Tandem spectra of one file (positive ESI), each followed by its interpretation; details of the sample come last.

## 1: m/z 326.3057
62.061 21
69.070 13 C5H9+
79.055 17 C6H7+
81.070 31 C6H9+
83.086 38 C6H11+
93.071 42 C7H9+
95.086 57 C7H11+
97.100 27 C7H13+
107.086 23 C8H11+
109.103 27
121.102 48 C9H13+
123.119 17
135.117 33 C10H15+
149.133 17 C11H17+
308.295 95 C20H38NO+
309.280 100 C20H37O2+
310.286 15
326.307 18 C20H40NO2+ precursor
Result: Tentatively the lipid NAE 18:1 (C20H39NO2, [M+H]+). Confidence 0.52. Observed at 8.2 min.

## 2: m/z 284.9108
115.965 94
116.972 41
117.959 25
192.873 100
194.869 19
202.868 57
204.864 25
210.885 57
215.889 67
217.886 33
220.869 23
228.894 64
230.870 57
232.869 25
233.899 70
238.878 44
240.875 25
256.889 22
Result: Likely inorganic or metal-containing ion. Confidence 0.80. Observed at 11.2 min.

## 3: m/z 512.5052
88.077 5
102.090 8
181.082 3
184.888 3
256.263 100 C16H34NO+
257.268 16
274.279 7
283.263 86 C18H35O2+
284.266 17
311.296 4
509.267 3
510.350 12
510.847 15
512.503 77 C32H66NO3+ precursor
Result: Composition C32H66NO3+; not identified further. This scan alone may not settle the call. Confidence 0.95. Observed at 9.6 min.

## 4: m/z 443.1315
147.044 8 C9H7O2+
201.008 4
241.092 4 C8H17O8+
263.070 8
425.120 100 C21H22NaO8+
426.121 16
427.131 4
443.132 80 C21H24NaO9+ precursor
Result: Tentative composition C21H24NaO9+. Confidence 0.86. Observed at 4.5 min.

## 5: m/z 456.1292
73.011 49 C3H5S+
84.044 15 C4H6NO+
99.027 17 C5H7S+
106.998 15
112.040 17 C5H6NO2+
116.053 67 C5H10NS+
130.050 25 C5H8NO3+
149.045 87
162.022 49 C5H8NO3S+
170.081 100 C8H12NO3+
177.033 16
179.048 35
202.053 92
219.080 53
220.082 11
233.059 16
273.092 15
348.122 16 C13H22N3O6S+
Result: Tentative composition C16H30N3O6S3+. Likely class: Carboxylic acids and derivatives. Confidence 0.69. Observed at 4.7 min.

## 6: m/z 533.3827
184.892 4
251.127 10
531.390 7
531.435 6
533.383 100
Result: Tentative composition C32H53O6+. This scan alone may not settle the call. Observed at 9.7 min.

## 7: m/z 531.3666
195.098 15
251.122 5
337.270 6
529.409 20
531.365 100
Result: Tentative composition C30H52NaO6+. This scan alone may not settle the call. Observed at 9.3 min.

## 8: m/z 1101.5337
85.029 12 C4H5O2+
121.102 9
129.055 48 C6H9O3+
145.050 28 C6H9O4+
147.066 100 C6H11O4+
148.068 7
149.132 8
163.059 24 C6H11O5+
163.149 8 C12H19+
255.088 14
271.243 46 C20H31+
272.245 15
273.095 30
291.105 8
309.119 81 C12H21O9+
310.126 11
325.113 29 C12H21O10+
417.306 8
Result: Tentatively C=CC(C)(CCC=C(C)CCC=C(C)CCC=C(C)COC1OC(COC2OC(C)C(O)C(O)C2O)C(O)C(O)C1OC1OC(CO)C(O)C(O)C1O)OC1OC(CO)C(OC2OC(CO)C(O)C(O)C2O)C(O)C1O or a related isomer (C50H84O26, [M+H]+). Likely class: Prenol lipids. Confidence 0.53. Observed at 4.9 min.
Structure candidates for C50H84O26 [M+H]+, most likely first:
- 0.20 C=CC(C)(CCC=C(C)CCC=C(C)CCC=C(C)COC1OC(COC2OC(C)C(O)C(O)C2O)C(O)C(O)C1OC1OC(CO)C(O)C(O)C1O)OC1OC(CO)C(O)C(O)C1OC1OC(CO)C(O)C(O)C1O
- 0.17 Capsianoside III, C=CC(C)(CCC=C(C)CCC=C(C)CCC=C(C)COC1OC(CO)C(O)C(O)C1OC1OC(COC2OC(C)C(O)C(O)C2O)C(O)C(O)C1O)OC1OC(CO)C(O)C(O)C1OC1OC(CO)C(O)C(O)C1O
- 0.05 C=CC(C)(CCC=C(C)CCC=C(C)CCC=C(C)COC1OC(COC2OC(C)C(O)C(O)C2O)C(O)C(O)C1OC1OC(CO)C(O)C(O)C1O)OC1OC(CO)C(OC2OC(CO)C(O)C(O)C2O)C(O)C1O
- 0.04 C=CC(C)(CCC=C(C)CCC=C(C)C(O)CC=C(C)COC1OC(COC2OC(C)C(O)C(O)C2O)C(OC2OC(C)C(O)C(O)C2O)C(O)C1O)OC1OC(CO)C(O)C(O)C1OC1OC(CO)C(O)C(O)C1O
- 0.54 other

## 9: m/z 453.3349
138.128 7
166.122 7
187.036 100 C9H8NaO3+
188.040 13
205.049 5
270.316 8
453.335 10 C28H46NaO3+ precursor
Result: Tentative composition C28H46NaO3+. This ion alone may not settle the call. Confidence 0.68. Observed at 10.5 min.

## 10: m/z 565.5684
281.295 20 C18H37N2+
282.281 87
283.282 18
299.306 22 C18H39N2O+
300.311 5
309.327 16 C20H41N2+
310.312 100 C20H40NO+
311.314 18
327.338 17 C20H43N2O+
328.342 6
563.383 3
565.568 7 C36H73N2O2+ precursor
Result: Tentatively N-[2-(hexadecanoylamino)ethyl]octadecanamide, CCCCCCCCCCCCCCCCCC(=O)NCCNC(=O)CCCCCCCCCCCCCCC or a related isomer (C36H72N2O2, [M+H]+). Likely class: Fatty Acyls. Confidence 0.52. Observed at 13.0 min.
Structure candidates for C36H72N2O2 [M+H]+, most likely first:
- 0.43 N-[2-(hexadecanoylamino)ethyl]octadecanamide, CCCCCCCCCCCCCCCCCC(=O)NCCNC(=O)CCCCCCCCCCCCCCC
- 0.57 other

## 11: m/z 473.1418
159.041 5
185.040 8
293.080 35
294.082 9
311.090 14 C16H16NaO5+
335.090 5 C18H16NaO5+
385.047 6
455.132 100 C22H24NaO9+
456.132 25
457.128 6
473.144 84 C22H26NaO10+ precursor
Result: C22H26NaO10+; most likely C22H26O10 as [M+Na]+. No structure assigned. Confidence 0.73. Observed at 4.6 min.

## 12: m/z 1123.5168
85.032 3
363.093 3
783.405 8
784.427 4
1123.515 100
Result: Tentative composition C50H84NaO26+. This ion alone may not settle the call. Observed at 4.9 min.

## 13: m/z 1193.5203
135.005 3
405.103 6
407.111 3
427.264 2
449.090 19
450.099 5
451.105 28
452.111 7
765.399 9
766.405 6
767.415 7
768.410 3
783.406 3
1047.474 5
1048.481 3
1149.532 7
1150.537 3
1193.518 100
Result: Tentative composition C53H86NaO28+. This ion alone may not settle the call. Observed at 5.2 min.

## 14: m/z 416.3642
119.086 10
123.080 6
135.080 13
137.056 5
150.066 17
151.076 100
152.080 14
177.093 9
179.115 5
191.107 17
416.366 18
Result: Small ions: 151.076 C9H11O2+, 119.086 C9H11+. Observed at 10.9 min.

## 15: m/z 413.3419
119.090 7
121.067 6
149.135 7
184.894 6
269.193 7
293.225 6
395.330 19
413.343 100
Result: C28H45O2+; most likely C28H44O2 as [M+H]+. No structure assigned. Observed at 9.5 min.

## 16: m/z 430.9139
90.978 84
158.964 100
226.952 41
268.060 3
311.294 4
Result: Reads as salt cluster ion (C6H6O12Na7+). Confidence 0.84. Observed at 13.2 min.

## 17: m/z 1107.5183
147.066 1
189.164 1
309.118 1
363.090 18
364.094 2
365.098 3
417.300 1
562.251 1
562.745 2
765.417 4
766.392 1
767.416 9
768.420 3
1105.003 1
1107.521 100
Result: Tentatively Capsianoside ii, C=CC(C)(CCC=C(C)CCC=C(C)CCC=C(C)COC1OC(C)C(O)C(OC2OC(COC3OC(C)C(O)C(O)C3O)C(O)C(O)C2O)C1O)OC1OC(CO)C(O)C(O)C1OC1OC(CO)C(O)C(O)C1O or a related isomer (C50H84O25, [M+Na]+). Observed at 5.1 min.

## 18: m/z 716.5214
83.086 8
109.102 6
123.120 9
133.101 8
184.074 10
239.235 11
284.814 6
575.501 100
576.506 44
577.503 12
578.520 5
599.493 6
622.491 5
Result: Composition C39H75NO8P+; not identified further. Observed at 9.7 min.

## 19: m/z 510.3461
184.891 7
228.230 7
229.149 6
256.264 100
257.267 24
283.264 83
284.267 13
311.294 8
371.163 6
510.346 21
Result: Formula candidates: C25H52NO7S+, score 0.27. Observed at 9.7 min.

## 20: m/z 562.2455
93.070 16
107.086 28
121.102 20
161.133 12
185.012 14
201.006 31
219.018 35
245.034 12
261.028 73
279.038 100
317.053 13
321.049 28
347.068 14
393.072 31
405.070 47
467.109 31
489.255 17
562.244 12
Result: Small ions: 161.133 C12H17+, 107.086 C8H11+, 93.070 C7H9+. Observed at 5.1 min.

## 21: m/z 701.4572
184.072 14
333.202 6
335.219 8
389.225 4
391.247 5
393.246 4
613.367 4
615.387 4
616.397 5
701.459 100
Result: Tentative composition C35H68NNaO9P+. What was isolated is the M+1 isotope of that ion. Confidence 0.70. Observed at 8.8 min.

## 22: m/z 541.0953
289.074 5
293.044 100 C15H10NaO5+
294.044 17
377.021 11
455.095 19 C21H20NaO10+
456.103 7
497.106 9 C23H22NaO11+
523.085 5 C24H20NaO12+
541.100 17 C24H22NaO13+ precursor
Result: [M+Na]+ of C24H22O13; probably O=C(O)CC(=O)OCC1OC(Oc2cc(O)c3c(=O)cc(-c4ccc(O)cc4)oc3c2)C(O)C(O)C1O or a near isomer. Confidence 0.82. Observed at 4.5 min.
Structure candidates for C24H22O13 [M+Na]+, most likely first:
- 0.16 O=C(O)CC(=O)OCC1OC(Oc2cc(O)c3c(=O)cc(-c4ccc(O)cc4)oc3c2)C(O)C(O)C1O
- 0.06 Malonylgenistin, O=C(O)CC(=O)OCC1OC(Oc2cc(O)c3c(=O)c(-c4ccc(O)cc4)coc3c2)C(O)C(O)C1O
- 0.78 other

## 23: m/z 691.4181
123.042 6 C5H8NaO2+
257.152 100 C15H22NaO2+
258.155 16
275.162 10 C15H24NaO3+
357.204 94 C20H30NaO4+
358.207 22
359.208 3
Result: Tentative composition C40H60NaO8+. Likely class: Prenol lipids. Confidence 0.82. Observed at 7.2 min.

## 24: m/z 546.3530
104.109 23
146.982 19 C2H5NaO4P+
341.212 5
341.311 9
487.280 100 C23H45NaO7P+
488.293 11
543.340 6
546.353 21 C26H54NNaO7P+ precursor
Result: Likely the lipid LPC 18:0 (C26H54NO7P, [M+Na]+). This scan alone may not settle the call. Confidence 0.73. Observed at 7.7 min.

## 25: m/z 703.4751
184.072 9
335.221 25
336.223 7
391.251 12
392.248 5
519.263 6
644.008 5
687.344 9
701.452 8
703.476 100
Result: Tentative composition C37H69NO9P+. What was isolated is the M+1 isotope of that ion. Observed at 8.5 min.

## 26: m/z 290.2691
88.077 28 C4H10NO+
89.081 4
118.088 10
242.249 100 C15H32NO+
243.251 17
272.257 6
290.271 24 C16H36NO3+ precursor
Result: Tentative composition C16H36NO3+. Confidence 0.50. Observed at 6.0 min.
Structure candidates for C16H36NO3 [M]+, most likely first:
- 0.43 dodecyl-hydroxy-bis(2-hydroxyethyl)azanium, CCCCCCCCCCCC[N+](O)(CCO)CCO
- 0.57 other

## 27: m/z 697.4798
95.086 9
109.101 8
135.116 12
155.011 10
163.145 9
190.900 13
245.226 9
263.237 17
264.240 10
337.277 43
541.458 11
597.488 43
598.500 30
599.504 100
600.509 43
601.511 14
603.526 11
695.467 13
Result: Tentatively the lipid PA 36:4 (C39H69O8P, [M+H]+). Observed at 10.1 min.

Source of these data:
Source given for the study: food metagenome
Mass spectrometer: maXis
Study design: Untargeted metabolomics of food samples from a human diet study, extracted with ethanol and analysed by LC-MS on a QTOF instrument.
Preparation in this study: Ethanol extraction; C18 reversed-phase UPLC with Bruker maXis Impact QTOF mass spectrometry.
Sample metadata: material: food; method: C18 RP-UPLC, Bruker maXis Impact QTOF; extract: ethanol
Dataset: ONR - Human Diet - QTOF
